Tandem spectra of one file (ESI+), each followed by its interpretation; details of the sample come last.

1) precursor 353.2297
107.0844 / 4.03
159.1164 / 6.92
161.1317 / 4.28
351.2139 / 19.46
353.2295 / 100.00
Main product ions: 161.1317 C12H17+, 159.1164 C12H15+. Ion formula probably C18H34NaO5+. Observed at 8.6 min.

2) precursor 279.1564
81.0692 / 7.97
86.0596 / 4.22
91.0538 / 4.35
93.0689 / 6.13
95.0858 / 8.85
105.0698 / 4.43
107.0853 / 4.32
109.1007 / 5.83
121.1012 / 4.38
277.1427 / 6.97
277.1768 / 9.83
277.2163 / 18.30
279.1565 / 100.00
Likely formula C14H24O4 ([M+Na]+, ion C14H24NaO4+). Observed at 7.8 min.

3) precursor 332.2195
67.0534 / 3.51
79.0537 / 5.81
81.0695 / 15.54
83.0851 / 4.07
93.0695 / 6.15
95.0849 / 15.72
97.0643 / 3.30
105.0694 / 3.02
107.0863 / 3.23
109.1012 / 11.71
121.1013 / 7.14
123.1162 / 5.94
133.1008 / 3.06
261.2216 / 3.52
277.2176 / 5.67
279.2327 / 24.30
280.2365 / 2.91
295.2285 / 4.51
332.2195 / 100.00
By mass alone: 121.1013 C9H13+, 109.1012 C8H13+, 95.0849 C7H11+, 93.0695 C7H9+, 81.0695 C6H9+. Observed at 7.7 min.

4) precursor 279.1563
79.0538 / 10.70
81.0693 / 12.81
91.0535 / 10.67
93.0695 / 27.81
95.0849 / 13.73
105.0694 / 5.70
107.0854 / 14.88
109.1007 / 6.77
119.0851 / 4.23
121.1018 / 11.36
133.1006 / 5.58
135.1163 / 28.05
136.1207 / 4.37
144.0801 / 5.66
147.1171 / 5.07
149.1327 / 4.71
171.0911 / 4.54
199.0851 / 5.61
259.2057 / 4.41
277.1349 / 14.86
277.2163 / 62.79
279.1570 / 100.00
Peaks explained: 135.1163 C10H15+, 107.0854 C8H11+, 95.0849 C7H11+, 93.0695 C7H9+. Ion formula probably C14H24NaO4+. Observed at 8.5 min.

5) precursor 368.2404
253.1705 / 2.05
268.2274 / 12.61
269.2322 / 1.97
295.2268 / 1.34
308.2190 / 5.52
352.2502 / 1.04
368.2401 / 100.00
Losses from the precursor: C2H4O2 to 308.2190. Main product ions: 308.2190 C16H31NNaO3+, 295.2268 C18H31O3+, 268.2274 C16H30NO2+. Ion formula probably C18H35NNaO5+. Observed at 7.6 min.

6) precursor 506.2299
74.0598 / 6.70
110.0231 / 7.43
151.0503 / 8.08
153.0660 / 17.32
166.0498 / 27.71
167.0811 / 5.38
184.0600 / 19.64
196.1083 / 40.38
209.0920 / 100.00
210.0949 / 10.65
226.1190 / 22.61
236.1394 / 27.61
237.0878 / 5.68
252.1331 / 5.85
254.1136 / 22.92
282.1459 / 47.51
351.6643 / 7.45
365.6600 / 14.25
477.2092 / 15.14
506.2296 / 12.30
By mass alone: 167.0811 C8H11N2O2+, 153.0660 C7H9N2O2+, 110.0231 C5H4NO2+, 74.0598 C3H8NO+. Observed at 7.6 min.

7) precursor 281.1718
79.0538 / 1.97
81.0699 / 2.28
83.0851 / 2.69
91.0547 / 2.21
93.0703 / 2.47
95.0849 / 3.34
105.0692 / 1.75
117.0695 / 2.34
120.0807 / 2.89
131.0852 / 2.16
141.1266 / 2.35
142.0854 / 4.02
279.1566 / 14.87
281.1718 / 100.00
By mass alone: 120.0807 C8H10N+, 95.0849 C7H11+, 83.0851 C6H11+, 81.0699 C6H9+, 79.0538 C6H7+. Observed at 7.2 min.

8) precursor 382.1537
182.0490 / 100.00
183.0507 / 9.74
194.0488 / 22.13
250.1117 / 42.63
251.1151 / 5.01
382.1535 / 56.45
Losses from the precursor: C5H8O4 to 250.1117. Peaks explained: 250.1117 C11H16N5S+, 194.0488 C7H8N5S+, 182.0490 C6H8N5S+. [M+H]+ of C16H23N5O4S, probably CSc1nc(NCC=C(C)C)c2ncn(C3OC(CO)C(O)C3O)c2n1. Observed at 7.5 min.
Candidates for C16H23N5O4S [M+H]+, with the chance of each: CSc1nc(NCC=C(C)C)c2ncn(C3OC(CO)C(O)C3O)c2n1 (0.77) | something else (0.23)

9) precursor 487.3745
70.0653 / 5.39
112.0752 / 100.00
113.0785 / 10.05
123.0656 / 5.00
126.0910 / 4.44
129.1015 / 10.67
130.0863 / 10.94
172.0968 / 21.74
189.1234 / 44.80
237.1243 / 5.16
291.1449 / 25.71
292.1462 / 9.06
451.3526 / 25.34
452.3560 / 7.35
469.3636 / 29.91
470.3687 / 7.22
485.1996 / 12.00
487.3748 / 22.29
Losses from the precursor: H2O to 469.3636, 2 H2O to 451.3526. Main product ions: 469.3636 C26H49N2O5+, 189.1234 C8H17N2O3+, 112.0752 C6H10NO+. Likely formula C26H50N2O6 ([M+H]+, ion C26H51N2O6+). Observed at 7.9 min.

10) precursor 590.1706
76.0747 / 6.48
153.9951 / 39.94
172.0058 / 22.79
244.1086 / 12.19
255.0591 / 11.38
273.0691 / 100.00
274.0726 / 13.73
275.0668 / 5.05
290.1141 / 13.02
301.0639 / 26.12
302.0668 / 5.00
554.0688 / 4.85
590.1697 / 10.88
Fragments: 172.0058 C6H6NO3S+, 153.9951 C6H4NO2S+, 76.0747 C3H10NO+. Ion formula probably C29H28N5O7S+. Observed at 8.9 min.

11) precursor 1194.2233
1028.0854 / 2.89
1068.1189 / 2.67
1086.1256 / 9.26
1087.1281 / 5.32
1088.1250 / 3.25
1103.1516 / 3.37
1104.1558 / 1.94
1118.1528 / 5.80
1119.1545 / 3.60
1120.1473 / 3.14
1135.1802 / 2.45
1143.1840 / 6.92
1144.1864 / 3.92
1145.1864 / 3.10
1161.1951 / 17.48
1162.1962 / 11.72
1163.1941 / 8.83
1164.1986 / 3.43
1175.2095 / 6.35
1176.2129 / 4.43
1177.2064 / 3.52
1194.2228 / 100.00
Losses from the precursor: H2O to 1176.2129, CH4O to 1162.1962. Observed at 9.2 min.

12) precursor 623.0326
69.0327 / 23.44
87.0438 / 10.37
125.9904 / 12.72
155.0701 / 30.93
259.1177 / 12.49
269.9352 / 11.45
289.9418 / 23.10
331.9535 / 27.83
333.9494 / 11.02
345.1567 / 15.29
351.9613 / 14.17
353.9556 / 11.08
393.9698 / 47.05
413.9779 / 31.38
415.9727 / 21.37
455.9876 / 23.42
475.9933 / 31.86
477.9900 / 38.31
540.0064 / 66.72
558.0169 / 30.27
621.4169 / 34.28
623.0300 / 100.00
By mass alone: 155.0701 C8H11O3+, 87.0438 C4H7O2+. Observed at 9.2 min.

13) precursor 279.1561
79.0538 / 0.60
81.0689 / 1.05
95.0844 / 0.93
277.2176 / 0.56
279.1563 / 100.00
Ion formula probably C14H24NaO4+. A better scan would help confirm this. Observed at 7.4 min.

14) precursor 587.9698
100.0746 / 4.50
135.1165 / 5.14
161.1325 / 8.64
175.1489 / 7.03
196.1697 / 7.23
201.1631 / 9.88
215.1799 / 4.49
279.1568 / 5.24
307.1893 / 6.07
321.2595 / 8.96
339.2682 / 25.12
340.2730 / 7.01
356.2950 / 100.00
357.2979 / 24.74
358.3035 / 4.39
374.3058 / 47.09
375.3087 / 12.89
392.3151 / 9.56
By mass alone: 161.1325 C12H17+, 135.1165 C10H15+. Observed at 8.4 min.

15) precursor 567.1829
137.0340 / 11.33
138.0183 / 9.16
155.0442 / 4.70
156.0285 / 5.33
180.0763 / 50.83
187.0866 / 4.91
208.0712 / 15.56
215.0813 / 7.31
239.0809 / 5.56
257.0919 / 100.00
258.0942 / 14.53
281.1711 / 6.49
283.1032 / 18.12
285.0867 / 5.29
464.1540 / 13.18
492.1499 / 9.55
Fragments: 283.1032 C11H15N4O5+, 257.0919 C14H13N2O3+, 208.0712 C9H10N3O3+, 180.0763 C8H10N3O2+. Ion formula probably C26H27N6O9+. Observed at 7.3 min.

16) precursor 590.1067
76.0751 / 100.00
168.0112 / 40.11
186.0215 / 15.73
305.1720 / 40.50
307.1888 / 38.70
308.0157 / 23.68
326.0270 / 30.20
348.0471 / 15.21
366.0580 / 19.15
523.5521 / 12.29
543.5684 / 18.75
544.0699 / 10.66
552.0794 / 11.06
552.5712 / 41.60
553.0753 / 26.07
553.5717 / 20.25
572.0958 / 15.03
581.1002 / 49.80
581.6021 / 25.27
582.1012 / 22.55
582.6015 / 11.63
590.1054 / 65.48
Losses from the precursor: H2O to 572.0958. By mass alone: 76.0751 C3H10NO+. Observed at 8.5 min.

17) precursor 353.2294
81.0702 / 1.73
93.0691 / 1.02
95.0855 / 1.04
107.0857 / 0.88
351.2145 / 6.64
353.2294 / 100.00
Fragments: 107.0857 C8H11+, 95.0855 C7H11+, 93.0691 C7H9+, 81.0702 C6H9+. Ion formula probably C18H34NaO5+. Observed at 7.8 min.

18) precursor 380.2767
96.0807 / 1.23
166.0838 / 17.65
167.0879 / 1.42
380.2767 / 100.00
Likely formula C20H39NO4 ([M+Na]+, ion C20H39NNaO4+). This ion alone may not settle the call. Observed at 8.2 min.

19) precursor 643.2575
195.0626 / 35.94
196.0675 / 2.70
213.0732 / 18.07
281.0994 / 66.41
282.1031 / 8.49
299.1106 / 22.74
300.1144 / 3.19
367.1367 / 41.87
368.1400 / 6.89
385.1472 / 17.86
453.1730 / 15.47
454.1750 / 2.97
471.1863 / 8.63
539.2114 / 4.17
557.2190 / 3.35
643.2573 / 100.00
Assigned ions: 299.1106 C14H19O7+, 281.0994 C12H18NaO6+, 213.0732 C8H14NaO5+, 195.0626 C8H12NaO4+. [M+Na]+ of C28H44O15, probably CC(O)CC(=O)OC(C)CC(=O)OC(C)CC(=O)OC(C)CC(=O)OC(C)CC(=O)OC(C)CC(=O)OC(C)CC(=O)O. Observed at 9.1 min.
Candidates for C28H44O15 [M+Na]+, with the chance of each: CC(O)CC(=O)OC(C)CC(=O)OC(C)CC(=O)OC(C)CC(=O)OC(C)CC(=O)OC(C)CC(=O)OC(C)CC(=O)O (0.80) | something else (0.20)

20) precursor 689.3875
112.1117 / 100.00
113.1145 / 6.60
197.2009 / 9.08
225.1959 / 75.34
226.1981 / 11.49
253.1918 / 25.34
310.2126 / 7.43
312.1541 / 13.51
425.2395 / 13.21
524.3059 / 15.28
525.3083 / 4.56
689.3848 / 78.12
Fragments: 225.1959 C13H25N2O+, 112.1117 C7H14N+. Likely formula C34H52N6O9 ([M+H]+, ion C34H53N6O9+). Observed at 7.3 min.

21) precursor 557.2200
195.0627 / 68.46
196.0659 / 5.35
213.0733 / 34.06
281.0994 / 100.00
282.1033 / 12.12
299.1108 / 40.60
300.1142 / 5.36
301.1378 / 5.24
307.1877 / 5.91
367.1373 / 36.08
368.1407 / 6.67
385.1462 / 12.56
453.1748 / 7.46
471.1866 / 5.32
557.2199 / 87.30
Fragment formulas: 281.0994 C12H18NaO6+, 195.0627 C8H12NaO4+. [M+Na]+ of C24H38O13, probably CC(O)CC(=O)OC(C)CC(=O)OC(C)CC(=O)OC(C)CC(=O)OC(C)CC(=O)OC(C)CC(=O)O. Observed at 8.4 min.
Candidates for C24H38O13 [M+Na]+, with the chance of each: CC(O)CC(=O)OC(C)CC(=O)OC(C)CC(=O)OC(C)CC(=O)OC(C)CC(=O)OC(C)CC(=O)O (0.79) | something else (0.21)

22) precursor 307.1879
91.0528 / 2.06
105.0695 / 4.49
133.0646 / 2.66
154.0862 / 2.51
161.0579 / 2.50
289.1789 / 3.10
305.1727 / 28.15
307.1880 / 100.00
Assigned ions: 133.0646 C9H9O+, 105.0695 C8H9+. Ion formula probably C16H28NaO4+. Observed at 8.5 min.

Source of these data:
Mass spectrometer: impact II
Run type: blank
Method: positive mode, impact II
Project: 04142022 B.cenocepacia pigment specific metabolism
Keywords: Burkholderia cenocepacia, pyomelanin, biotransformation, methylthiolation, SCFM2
